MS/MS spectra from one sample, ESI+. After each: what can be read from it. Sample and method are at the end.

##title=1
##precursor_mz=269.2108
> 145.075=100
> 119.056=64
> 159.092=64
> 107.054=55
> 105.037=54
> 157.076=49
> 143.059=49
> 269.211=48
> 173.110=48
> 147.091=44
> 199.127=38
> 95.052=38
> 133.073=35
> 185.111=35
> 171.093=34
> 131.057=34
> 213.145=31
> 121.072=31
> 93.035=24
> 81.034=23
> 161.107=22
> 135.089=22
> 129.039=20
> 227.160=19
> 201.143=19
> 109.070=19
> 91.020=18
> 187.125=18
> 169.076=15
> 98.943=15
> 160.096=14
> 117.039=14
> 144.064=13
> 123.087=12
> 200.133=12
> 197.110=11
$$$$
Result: No annotation. Elutes at 6.7 min.

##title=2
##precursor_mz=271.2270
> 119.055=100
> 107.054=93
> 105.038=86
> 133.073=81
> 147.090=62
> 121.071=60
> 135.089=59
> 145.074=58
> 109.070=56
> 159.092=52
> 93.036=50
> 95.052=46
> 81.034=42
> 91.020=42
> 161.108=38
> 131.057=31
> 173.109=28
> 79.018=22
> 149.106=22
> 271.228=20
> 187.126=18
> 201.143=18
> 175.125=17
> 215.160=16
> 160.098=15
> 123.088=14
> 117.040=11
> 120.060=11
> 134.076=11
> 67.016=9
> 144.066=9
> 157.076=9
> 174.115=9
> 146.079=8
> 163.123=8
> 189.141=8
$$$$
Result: No annotation. Elutes at 6.9 min.

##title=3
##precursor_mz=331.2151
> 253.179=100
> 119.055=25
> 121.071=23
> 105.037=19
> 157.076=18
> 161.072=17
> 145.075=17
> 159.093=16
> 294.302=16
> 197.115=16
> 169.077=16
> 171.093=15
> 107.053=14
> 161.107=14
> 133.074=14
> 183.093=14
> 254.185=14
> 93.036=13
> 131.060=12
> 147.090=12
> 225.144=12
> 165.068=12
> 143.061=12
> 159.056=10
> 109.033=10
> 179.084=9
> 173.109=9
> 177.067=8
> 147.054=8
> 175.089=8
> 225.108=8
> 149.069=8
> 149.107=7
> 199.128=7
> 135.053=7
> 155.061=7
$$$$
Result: By mass alone: 161.107 C10H13N2+, 157.076 C10H9N2+, 155.061 C10H7N2+, 149.107 C9H13N2+, 143.061 C9H7N2+. Elutes at 6.7 min.

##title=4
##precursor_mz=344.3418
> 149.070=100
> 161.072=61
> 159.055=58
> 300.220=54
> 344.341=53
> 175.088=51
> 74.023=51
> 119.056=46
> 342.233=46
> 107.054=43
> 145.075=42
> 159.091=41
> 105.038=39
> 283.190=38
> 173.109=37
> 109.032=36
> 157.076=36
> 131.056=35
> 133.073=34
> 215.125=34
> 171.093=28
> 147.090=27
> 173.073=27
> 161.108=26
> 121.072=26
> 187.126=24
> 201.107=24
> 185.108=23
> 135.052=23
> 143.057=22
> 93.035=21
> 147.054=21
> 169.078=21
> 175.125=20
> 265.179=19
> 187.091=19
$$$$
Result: Unassigned. Elutes at 6.8 min.

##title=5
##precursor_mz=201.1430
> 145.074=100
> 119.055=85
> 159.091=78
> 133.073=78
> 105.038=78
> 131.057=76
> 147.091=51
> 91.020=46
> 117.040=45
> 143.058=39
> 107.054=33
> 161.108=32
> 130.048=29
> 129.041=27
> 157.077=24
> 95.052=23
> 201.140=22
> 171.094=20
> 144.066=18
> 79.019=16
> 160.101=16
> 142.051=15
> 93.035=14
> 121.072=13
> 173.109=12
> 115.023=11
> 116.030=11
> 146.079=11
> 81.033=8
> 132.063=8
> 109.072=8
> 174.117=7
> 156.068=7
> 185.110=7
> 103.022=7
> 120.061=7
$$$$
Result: Not annotated. Elutes at 6.9 min.

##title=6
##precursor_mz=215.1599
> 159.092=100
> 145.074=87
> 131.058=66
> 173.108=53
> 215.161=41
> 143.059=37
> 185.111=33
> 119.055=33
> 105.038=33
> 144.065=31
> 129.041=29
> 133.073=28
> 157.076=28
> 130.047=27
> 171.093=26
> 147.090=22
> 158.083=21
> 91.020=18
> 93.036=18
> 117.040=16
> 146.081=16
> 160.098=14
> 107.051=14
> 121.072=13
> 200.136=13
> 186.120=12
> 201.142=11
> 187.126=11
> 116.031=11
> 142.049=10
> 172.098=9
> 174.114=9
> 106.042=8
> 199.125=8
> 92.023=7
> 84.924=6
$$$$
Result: Not annotated. Elutes at 6.9 min.

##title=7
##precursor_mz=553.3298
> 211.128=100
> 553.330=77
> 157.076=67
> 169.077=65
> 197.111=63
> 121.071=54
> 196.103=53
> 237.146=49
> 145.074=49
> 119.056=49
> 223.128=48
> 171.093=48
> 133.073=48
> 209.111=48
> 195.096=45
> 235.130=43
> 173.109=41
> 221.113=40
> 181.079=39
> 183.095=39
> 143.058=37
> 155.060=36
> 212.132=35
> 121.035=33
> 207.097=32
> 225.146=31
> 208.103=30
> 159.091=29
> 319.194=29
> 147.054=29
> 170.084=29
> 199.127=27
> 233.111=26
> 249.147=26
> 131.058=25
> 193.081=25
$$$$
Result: By mass alone: 157.076 C10H9N2+. Elutes at 6.9 min.

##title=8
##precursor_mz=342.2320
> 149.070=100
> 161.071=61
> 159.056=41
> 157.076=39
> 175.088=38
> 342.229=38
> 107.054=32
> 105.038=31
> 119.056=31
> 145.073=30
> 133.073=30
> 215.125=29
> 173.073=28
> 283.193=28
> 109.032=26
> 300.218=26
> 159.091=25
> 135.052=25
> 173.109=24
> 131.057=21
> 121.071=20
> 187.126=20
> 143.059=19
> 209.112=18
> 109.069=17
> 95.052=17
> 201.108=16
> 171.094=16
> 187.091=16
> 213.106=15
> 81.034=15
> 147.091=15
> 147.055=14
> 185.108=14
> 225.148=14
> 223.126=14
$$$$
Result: No annotation. Elutes at 6.9 min.

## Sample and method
Sample origin: Sarcophyton glaucum
Mass spectrometer: maXis
Sample metadata: material: soft coral crude extract; latitude and longitude as deposited: 7.21 N, 134.38 E; strain: S. glaucum clade D; setting: Neco Channel; method: C18 reverse phase, ESI positive, maXis; extract: dichloromethane-methanol (1:1)
Data set: Sarcophyton coral samples from Palau
Keywords: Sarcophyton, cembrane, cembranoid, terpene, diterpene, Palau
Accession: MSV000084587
